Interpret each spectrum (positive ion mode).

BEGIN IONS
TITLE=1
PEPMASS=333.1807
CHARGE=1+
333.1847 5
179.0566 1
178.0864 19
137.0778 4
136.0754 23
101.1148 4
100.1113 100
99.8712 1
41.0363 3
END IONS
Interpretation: Candidate ion formulas, none certain: C18H25N2O4+ 0.65. If right, neutral C18H24N2O4, [M+H]+. If C18H25N2O4+: fragment formulas: 178.0864 C10H12NO2+, 136.0754 C8H10NO+, 100.1113 C6H14N+. tR 9.0 min.

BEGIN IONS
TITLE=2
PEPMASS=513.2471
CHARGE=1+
513.2469 100 C28H34N4NaO4+ precursor
473.0388 7
414.2172 10 C26H28N3O2+ (loss of C2H6NNaO2)
389.1952 5
388.1836 9
368.2109 4
363.1436 21
356.1964 4
355.1654 10
308.9255 4
308.1729 3 C17H23N3NaO+
298.1169 5
287.1171 3 C19H15N2O+
279.1420 3 C11H20N4NaO3+
264.1084 4
249.1222 10 C13H17N2O3+
248.1124 11 C11H17N2NaO3+•
246.0755 23 C13H12NO4+
221.1239 11 C7H17N4O4+
207.1086 3 C6H15N4O4+
200.0685 8 C10H11NNaO2+
194.0852 15
184.0723 4
169.0751 4 C11H9N2+
168.0809 6 C12H10N+
158.0570 8 C8H9NNaO+
152.0707 3 C8H10NO2+
58.0627 5
END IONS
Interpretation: Best ion formula, uncertain: C28H34N4NaO4+. This ion alone may not settle the call. tR 9.1 min.

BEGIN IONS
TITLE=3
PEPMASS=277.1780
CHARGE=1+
145.1019 37
121.0641 46 C8H9O+
105.0577 32
95.0843 24 C7H11+
91.0938 3
91.0542 100 C7H7+
79.0537 63 C6H7+
END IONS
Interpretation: Best ion formula, uncertain: C17H25O3+. This scan alone may not settle the call. tR 9.1 min.

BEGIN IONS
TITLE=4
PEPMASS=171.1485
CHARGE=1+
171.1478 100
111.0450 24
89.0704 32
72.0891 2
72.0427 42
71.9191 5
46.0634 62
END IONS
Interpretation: Ion formula C9H19N2O+; adduct and structure open. This scan alone may not settle the call. tR 9.2 min.

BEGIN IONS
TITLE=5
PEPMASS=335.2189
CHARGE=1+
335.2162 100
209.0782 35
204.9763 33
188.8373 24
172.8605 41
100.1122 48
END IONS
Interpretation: Best ion formula, uncertain: C18H32NaO4+. This scan alone may not settle the call. tR 9.4 min.

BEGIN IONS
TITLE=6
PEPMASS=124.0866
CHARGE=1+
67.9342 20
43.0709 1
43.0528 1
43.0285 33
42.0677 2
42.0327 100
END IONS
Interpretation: Ion formula C6H10N3+; adduct and structure open. This scan alone may not settle the call. tR 9.4 min.

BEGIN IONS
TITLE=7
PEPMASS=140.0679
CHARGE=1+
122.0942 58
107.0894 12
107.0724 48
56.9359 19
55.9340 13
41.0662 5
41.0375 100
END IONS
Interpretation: Best ion formula, uncertain: C5H11NNaO2+. This scan alone may not settle the call. Some main peaks are unassigned, so the spectrum may be mixed. tR 9.4 min.

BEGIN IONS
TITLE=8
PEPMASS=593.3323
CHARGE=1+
549.6250 2
368.1777 2
367.1985 40
357.6778 2
357.2534 9 C22H33N2O2+
331.2023 3
322.1754 9 C16H24N3O4+
304.2071 5
303.6671 3
303.2545 3
303.2074 100 C18H27N2O2+
258.1846 24 C17H24NO+
240.1373 1
205.2199 2
205.1421 8
204.2084 2
204.1715 13
204.1377 75 C13H18NO+
199.1698 3
199.1416 43
171.1502 11
148.0759 29 C9H10NO+
140.0683 5
136.0762 39 C8H10NO+
72.0793 14
69.0696 13 C5H9+
END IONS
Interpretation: Ion C33H45N4O6+, likely [M+H]+ of C33H44N4O6; structure open. Likely class: Carboxylic acids and derivatives. This scan alone may not settle the call. tR 9.5 min.

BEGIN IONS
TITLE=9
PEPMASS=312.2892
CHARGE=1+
294.2791 79 C19H36NO+ (loss of H2O)
276.2679 16 C19H34N+ (loss of 2 H2O)
264.2688 44 C18H34N+ (loss of CH4O2)
259.2413 11 C19H31+ (loss of 2 H2O + NH3)
149.1317 9 C11H17+
137.0943 7
135.1165 8 C10H15+
133.0999 10 C10H13+
109.1010 34 C8H13+
109.0653 13 C7H9O+
105.0695 27 C8H9+
97.1001 11 C7H13+
95.0852 40 C7H11+
93.0700 13 C7H9+
86.0599 100 C4H8NO+
83.0855 34 C6H11+
81.0698 31 C6H9+
80.0493 7 C5H6N+
79.0537 30 C6H7+
71.0835 8
69.0697 38 C5H9+
68.0489 14 C4H6N+
67.0536 22 C5H7+
58.0281 16 C2H4NO+
57.0698 23 C4H9+
56.0494 47 C3H6N+
55.0540 10 C4H7+
43.0534 22 C3H7+
END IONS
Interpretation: A weak lead: SPB 19:2;O2, C19H37NO2, [M+H]+. tR 9.5 min.

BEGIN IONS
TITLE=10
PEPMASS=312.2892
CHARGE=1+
294.2787 76 C19H36NO+ (loss of H2O)
276.2680 15 C19H34N+ (loss of 2 H2O)
264.2672 39 C18H34N+ (loss of CH4O2)
147.1161 15 C11H15+
133.0990 10
121.1001 13 C9H13+
111.1159 10 C8H15+
109.1000 32 C8H13+
108.0793 11
105.0687 17 C8H9+
100.0753 15 C5H10NO+
97.1003 40 C7H13+
96.0796 10 C6H10N+
95.0846 60 C7H11+
94.0657 13 C6H8N+
93.0689 36 C7H9+
86.0595 100 C4H8NO+
83.0851 36 C6H11+
81.0692 35 C6H9+
79.0535 24 C6H7+
71.0850 11 C5H11+
69.0691 46 C5H9+
68.0488 21 C4H6N+
67.0533 32 C5H7+
57.0693 49 C4H9+
56.0491 23 C3H6N+
55.0538 40 C4H7+
43.0531 18
END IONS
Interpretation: A weak lead: SPB 19:2;O2, C19H37NO2, [M+H]+. tR 9.6 min.

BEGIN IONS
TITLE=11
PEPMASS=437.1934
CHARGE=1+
437.1933 26 C24H30NaO6+ precursor
207.8850 11
194.1060 31
135.0792 86 C9H11O+
119.0833 40
107.0837 20
105.0712 73
81.1096 3
81.0667 100
END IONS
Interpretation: Tentatively Eplerenone, COC(=O)C1CC2=CC(=O)CCC2(C)C23OC2CC2(C)C(CCC24CCC(=O)O4)C13 or a related isomer (C24H30O6, [M+Na]+). tR 9.6 min.
Chance of each structure for C24H30O6 [M+Na]+: Eplerenone, COC(=O)C1CC2=CC(=O)CCC2(C)C23OC2CC2(C)C(CCC24CCC(=O)O4)C13 0.49; something else 0.51

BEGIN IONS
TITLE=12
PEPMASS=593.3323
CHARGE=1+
593.3341 100 C33H45N4O6+ precursor
589.5676 1
566.3389 5
566.2039 1
565.9112 1
565.6705 1
565.6146 1
565.3386 41 C32H45N4O5+ (loss of CO)
562.6357 1
494.7223 2
494.5313 1
494.2621 30 C28H36N3O5+ (loss of C5H9NO)
431.3506 1
430.4500 1
430.2702 15 C24H36N3O4+
396.1973 7 C18H28N4O6+•
395.1955 11 C23H27N2O4+
378.2575 1
363.2087 1
362.2082 6
334.1335 1
331.2014 5 C19H27N2O3+
303.3775 2
303.2070 13 C18H27N2O2+
263.1361 3
235.1418 2
204.1405 2
199.1449 10
END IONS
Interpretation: Best ion formula, uncertain: C33H45N4O6+. tR 9.6 min.
Chance of each structure for C33H44N4O6 [M+H]+: CC(C)CC1NC(=O)C(C(C)C)NC(=O)C(Cc2ccccc2)NC(=O)C(Cc2ccccc2)OC(=O)C(C)(C)NC1=O (in silico) 0.08; CC(C)CC1NC(=O)C(C)NC(=O)C(Cc2ccccc2)NC(=O)C(CC(C)C)OC(=O)C(Cc2ccccc2)NC1=O 0.03; something else 0.89

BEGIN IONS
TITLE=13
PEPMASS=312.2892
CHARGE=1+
294.2784 100 C19H36NO+ (loss of H2O)
276.2682 34 C19H34N+ (loss of 2 H2O)
264.2672 65 C18H34N+ (loss of CH4O2)
229.0918 23
147.1163 30 C11H15+
135.1141 17
126.0887 23
111.1162 44 C8H15+
109.0998 33
107.0834 23
105.0684 34
97.1011 28 C7H13+
97.0628 26
95.0851 66 C7H11+
93.0701 42 C7H9+
86.0598 70 C4H8NO+
85.1016 17 C6H13+
83.0844 63 C6H11+
83.0484 23 C5H7O+
81.0693 55 C6H9+
79.0543 16 C6H7+
71.0846 50 C5H11+
69.0684 59
67.0527 18
60.0437 17 C2H6NO+
58.0277 77 C2H4NO+
57.0694 51 C4H9+
56.0483 23
END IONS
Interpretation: A weak lead: SPB 19:2;O2, C19H37NO2, [M+H]+. tR 9.6 min.

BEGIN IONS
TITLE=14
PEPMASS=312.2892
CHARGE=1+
247.1225 4
195.1178 7
187.0844 9
127.0474 4
127.0269 25
107.0835 10
99.0127 14
95.0844 10 C7H11+
94.0632 6
91.0544 17 C7H7+
82.0650 10 C5H8N+
81.0704 29 C6H9+
80.0492 35 C5H6N+
77.0383 28 C6H5+
69.0699 27 C5H9+
68.0934 1
68.0489 21 C4H6N+
67.0536 47 C5H7+
60.0678 4
60.0458 25
58.0284 8 C2H4NO+
57.0696 52 C4H9+
56.0490 23 C3H6N+
55.0532 100 C4H7+
41.0375 37
END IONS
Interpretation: Ion C19H38NO2+, likely [M+H]+ of C19H37NO2; structure open. tR 9.6 min.

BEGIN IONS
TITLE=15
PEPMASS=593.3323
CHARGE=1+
593.3338 100 C33H45N4O6+ precursor
591.3212 3
590.7692 1
590.0670 1
589.7042 2
569.3602 1
566.3401 3
565.3375 16 C32H45N4O5+ (loss of CO)
547.7042 1
524.3918 1
522.2628 5
494.9992 1
494.8683 1
494.7359 1
494.2625 11 C28H36N3O5+ (loss of C5H9NO)
431.2611 2
430.3643 1
430.2699 20 C24H36N3O4+
396.0853 1
395.1931 3 C18H27N4O6+
367.1978 3 C17H27N4O5+
363.7607 1
362.4202 1
362.2093 20
331.1974 9 C14H27N4O5+
303.2130 1
204.1361 6
171.1512 2
END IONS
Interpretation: Ion C33H45N4O6+, likely [M+H]+ of C33H44N4O6; structure open. Likely class: Carboxylic acids and derivatives. This scan alone may not settle the call. tR 9.6 min.

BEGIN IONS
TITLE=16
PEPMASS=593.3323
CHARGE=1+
575.3630 4
569.0480 1
533.9944 5
418.8003 2
367.2038 17 C27H27O+
365.7064 2
358.2537 2
348.1562 8
331.2042 5 C24H27O+
304.2072 17
303.8733 6
303.2972 4
303.2059 64 C18H27N2O2+
303.0084 3
289.1848 12 C12H25N4O4+
270.0891 5
204.8870 4
204.8395 3
204.2283 6
204.1902 2
204.1380 99 C13H18NO+
199.1449 11
187.1129 7
175.1120 19 C12H15O+
148.0761 33 C9H10NO+
136.0752 100 C8H10NO+
113.0114 2
72.0796 47
END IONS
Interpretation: Ion C33H45N4O6+, likely [M+H]+ of C33H44N4O6; structure open. Likely class: Carboxylic acids and derivatives. This scan alone may not settle the call. tR 9.7 min.

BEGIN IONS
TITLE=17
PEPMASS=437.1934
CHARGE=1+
278.1276 2
220.9489 16
216.1436 3
216.0822 79
184.8921 7
161.1634 2
161.1062 79
138.0529 38
131.0841 24
97.0636 30 C6H9O+
93.0695 100 C7H9+
79.0538 34 C6H7+
67.0765 5
67.0546 56 C5H7+
55.0534 7 C4H7+
END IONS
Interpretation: Best ion formula, uncertain: C24H30NaO6+. This scan alone may not settle the call. tR 9.7 min.
Chance of each structure for C24H30O6 [M+Na]+: Eplerenone, COC(=O)C1CC2=CC(=O)CCC2(C)C23OC2CC2(C)C(CCC24CCC(=O)O4)C13 0.31; something else 0.69

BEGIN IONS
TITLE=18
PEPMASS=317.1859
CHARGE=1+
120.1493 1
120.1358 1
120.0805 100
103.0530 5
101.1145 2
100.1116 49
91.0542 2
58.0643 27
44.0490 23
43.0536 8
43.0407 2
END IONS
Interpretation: Candidate ion formulas, none certain: C18H25N2O3+ 0.83. If right, neutral C18H24N2O3, [M+H]+. If C18H25N2O3+: fragments: 120.0805 C8H10N+, 103.0530 C8H7+, 100.1116 C6H14N+, 58.0643 C3H8N+, 44.0490 C2H6N+, 43.0536 C3H7+. tR 9.7 min.

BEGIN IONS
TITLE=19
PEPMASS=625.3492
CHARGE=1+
625.3498 100 C36H45N6O4+ precursor
314.1861 16 C18H24N3O2+
313.1748 3
312.1708 96 C18H22N3O2+
END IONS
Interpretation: Ion formula C36H45N6O4+; adduct and structure open. Likely class: Indoles and derivatives. This scan alone may not settle the call. tR 9.7 min.

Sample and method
Source: Aspergillus section Flavi
MS platform: Agilent Quadrupole Time-of-Flight LC/MS
Preparation in this study: Three-point inoculation on CYA, 7 days at 25 C in the dark; plugs extracted with isopropanol:ethyl acetate (1:3) with 1% formic acid, sonicated, dried, redissolved in methanol; Agilent QTOF LC-MS/MS, positive ESI.
Material: agar culture plugs
Medium: Czapek yeast agar (CYA)
Extract: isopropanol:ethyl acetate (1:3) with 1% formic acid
Time: 7 days
Study: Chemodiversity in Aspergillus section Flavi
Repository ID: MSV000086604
